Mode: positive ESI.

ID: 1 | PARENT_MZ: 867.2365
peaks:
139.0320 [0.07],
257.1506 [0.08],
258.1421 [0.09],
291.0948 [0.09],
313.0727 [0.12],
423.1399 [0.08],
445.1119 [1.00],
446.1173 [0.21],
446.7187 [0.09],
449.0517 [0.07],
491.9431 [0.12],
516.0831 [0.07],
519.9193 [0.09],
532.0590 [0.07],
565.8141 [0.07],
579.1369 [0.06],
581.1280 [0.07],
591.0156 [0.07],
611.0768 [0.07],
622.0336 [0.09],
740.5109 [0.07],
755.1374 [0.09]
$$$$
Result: Ion formula probably C40H44NaO20+. A better scan would help confirm this. Estimated probability 0.88. Retention time: 127 s.
Assigned peaks: 291.0948 = C17H16NaO3+ | 591.0156 = C22H16NaO18+ | 611.0768 = C23H24NaO18+

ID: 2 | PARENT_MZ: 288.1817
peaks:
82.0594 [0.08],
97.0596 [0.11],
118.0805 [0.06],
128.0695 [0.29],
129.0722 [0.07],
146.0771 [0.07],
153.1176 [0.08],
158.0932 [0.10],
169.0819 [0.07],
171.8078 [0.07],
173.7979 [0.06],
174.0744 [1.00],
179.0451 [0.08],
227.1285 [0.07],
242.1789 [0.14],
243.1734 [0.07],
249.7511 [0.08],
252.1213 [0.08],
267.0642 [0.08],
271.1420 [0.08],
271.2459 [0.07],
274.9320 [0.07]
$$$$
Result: Ion C14H26NO5+, likely [M+H]+ of C14H25NO5; structure open. Likely class: Carboxylic acids and derivatives. A better scan would help confirm this. Estimated probability 0.80. Retention time: 150 s.
Assigned peaks: 128.0695 = C6H10NO2+ | 174.0744 = C7H12NO4+ | 227.1285 = C12H19O4+ loss of C2H7NO

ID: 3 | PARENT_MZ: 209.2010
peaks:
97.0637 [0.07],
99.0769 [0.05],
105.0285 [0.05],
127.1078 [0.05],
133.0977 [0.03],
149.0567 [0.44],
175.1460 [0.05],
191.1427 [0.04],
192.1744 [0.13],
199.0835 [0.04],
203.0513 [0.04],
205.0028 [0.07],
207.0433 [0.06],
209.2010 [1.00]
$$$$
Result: Ion formula probably C13H25N2+. This spectrum alone may not be enough to confirm it. Retention time: 196 s.

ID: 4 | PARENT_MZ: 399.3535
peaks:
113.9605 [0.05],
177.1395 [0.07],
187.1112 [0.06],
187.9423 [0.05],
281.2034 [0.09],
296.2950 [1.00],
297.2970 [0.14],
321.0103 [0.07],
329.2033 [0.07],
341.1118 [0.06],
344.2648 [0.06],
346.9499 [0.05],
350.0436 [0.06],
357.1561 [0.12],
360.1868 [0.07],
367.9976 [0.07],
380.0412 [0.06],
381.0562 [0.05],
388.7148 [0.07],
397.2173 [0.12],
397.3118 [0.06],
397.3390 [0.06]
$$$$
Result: [M+H]+ of C23H46N2O3; probably pendecamaine, CCCCCCCCCCCCCCCC(=O)NCCC[N+](C)(C)CC(=O)[O-] or a near isomer. A better scan would help confirm this. Estimated probability 0.75. Retention time: 266 s.
Possible structures for C23H46N2O3 [M+H]+ (probability): pendecamaine, CCCCCCCCCCCCCCCC(=O)NCCC[N+](C)(C)CC(=O)[O-]: 0.75 | other: 0.25
Assigned peaks: 177.1395 = C11H17N2+ | 187.1112 = C13H15O+ | 296.2950 = C19H38NO+

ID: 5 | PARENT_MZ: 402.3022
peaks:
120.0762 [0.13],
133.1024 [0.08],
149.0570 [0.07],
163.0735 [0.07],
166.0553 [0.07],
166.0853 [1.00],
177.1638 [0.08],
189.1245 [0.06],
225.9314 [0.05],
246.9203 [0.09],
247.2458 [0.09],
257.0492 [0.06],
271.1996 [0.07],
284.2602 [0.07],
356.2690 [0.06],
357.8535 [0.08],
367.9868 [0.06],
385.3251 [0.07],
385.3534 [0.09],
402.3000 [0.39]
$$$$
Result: Probably FA 16:1 amide of phenylalanine, C25H39NO3, as [M+H]+. Estimated probability 0.77. Retention time: 311 s.
Assigned peaks: 163.0735 = C10H11O2+ | 166.0853 = C9H12NO2+ | 177.1638 = C13H21+ | 189.1245 = C13H17O+ | 284.2602 = C17H34NO2+ | 402.3000 = C25H40NO3+ precursor

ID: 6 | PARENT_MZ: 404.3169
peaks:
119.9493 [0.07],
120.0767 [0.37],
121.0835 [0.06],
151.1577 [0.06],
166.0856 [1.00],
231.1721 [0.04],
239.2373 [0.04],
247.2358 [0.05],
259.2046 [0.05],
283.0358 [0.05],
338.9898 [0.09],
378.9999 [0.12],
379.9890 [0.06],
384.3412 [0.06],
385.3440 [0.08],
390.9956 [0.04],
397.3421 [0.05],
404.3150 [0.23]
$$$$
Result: Tentatively Phe-C16:0, CCCCCCCCCCCCCCCC(=O)NC(Cc1ccccc1)C(=O)O or a related isomer (C25H41NO3, [M+H]+). Likely class: Carboxylic acids and derivatives. Estimated probability 0.52. Retention time: 322 s.
Possible structures for C25H41NO3 [M+H]+ (probability): Phe-C16:0, CCCCCCCCCCCCCCCC(=O)NC(Cc1ccccc1)C(=O)O: 0.52 | other: 0.48
Assigned peaks: 166.0856 = C9H12NO2+ | 231.1721 = C16H23O+ | 239.2373 = C16H31O+ | 259.2046 = C18H27O+ | 404.3150 = C25H42NO3+ precursor

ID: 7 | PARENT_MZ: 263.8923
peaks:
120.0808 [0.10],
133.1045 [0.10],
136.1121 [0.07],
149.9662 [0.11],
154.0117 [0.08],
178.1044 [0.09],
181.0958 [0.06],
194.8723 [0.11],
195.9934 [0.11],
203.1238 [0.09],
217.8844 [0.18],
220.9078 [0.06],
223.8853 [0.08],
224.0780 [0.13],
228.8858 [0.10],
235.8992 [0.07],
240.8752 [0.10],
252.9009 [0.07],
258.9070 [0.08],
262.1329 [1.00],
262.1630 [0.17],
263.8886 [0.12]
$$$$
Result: Neutral losses: CH2O2 to 217.8844. Retention time: 421 s.

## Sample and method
Organism or sample type: Homo sapiens
Acquired on: maXis
Study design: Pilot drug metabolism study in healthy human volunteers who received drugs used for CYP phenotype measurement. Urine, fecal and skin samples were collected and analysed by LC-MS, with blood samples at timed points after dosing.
Clinical group: healthy
Material: feces
Title: DrugMetabolism
